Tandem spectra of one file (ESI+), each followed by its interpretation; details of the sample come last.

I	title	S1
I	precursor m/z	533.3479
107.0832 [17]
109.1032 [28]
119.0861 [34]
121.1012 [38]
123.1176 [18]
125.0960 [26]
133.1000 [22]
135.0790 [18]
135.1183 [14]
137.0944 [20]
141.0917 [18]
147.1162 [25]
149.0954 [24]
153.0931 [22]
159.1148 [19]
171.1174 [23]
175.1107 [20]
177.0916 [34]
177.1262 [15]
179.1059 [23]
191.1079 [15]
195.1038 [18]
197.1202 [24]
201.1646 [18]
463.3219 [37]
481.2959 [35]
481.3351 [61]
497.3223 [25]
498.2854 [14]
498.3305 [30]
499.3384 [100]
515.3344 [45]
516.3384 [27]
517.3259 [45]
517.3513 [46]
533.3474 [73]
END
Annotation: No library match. No formula scored well. Small ions: 171.1174 C13H15+, 119.0861 C9H11+. RT 5.0 min.

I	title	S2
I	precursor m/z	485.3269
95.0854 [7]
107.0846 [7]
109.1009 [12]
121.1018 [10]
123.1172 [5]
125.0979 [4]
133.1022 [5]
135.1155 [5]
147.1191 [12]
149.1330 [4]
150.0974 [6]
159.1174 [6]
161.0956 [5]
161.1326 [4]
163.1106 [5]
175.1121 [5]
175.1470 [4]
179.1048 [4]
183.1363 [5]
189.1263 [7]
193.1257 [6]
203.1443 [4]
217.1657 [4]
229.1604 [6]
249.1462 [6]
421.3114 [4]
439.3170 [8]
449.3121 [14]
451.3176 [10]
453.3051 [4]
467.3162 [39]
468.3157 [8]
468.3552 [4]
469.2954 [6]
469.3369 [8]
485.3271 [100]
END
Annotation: Likely formula C30H44O5 ([M+H]+, ion C30H45O5+). RT 5.0 min.

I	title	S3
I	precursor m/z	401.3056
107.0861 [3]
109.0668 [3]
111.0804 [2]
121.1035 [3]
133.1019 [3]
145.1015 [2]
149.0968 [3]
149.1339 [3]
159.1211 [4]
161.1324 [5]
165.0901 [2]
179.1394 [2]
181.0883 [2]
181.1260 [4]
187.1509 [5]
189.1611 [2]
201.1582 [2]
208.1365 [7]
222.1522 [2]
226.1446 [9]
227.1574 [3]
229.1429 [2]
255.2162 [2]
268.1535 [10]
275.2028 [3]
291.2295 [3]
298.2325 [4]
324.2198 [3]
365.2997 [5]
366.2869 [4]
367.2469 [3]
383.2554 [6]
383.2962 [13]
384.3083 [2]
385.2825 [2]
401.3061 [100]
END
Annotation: Ion formula C26H41O3+; adduct and structure open. RT 5.0 min.

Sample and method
Source given for the study: eudicotyledons
Mass spectrometer: Maxis II q-TOF
Preparation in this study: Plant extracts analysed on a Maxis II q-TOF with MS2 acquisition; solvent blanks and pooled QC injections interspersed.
Data set: Various plant parts
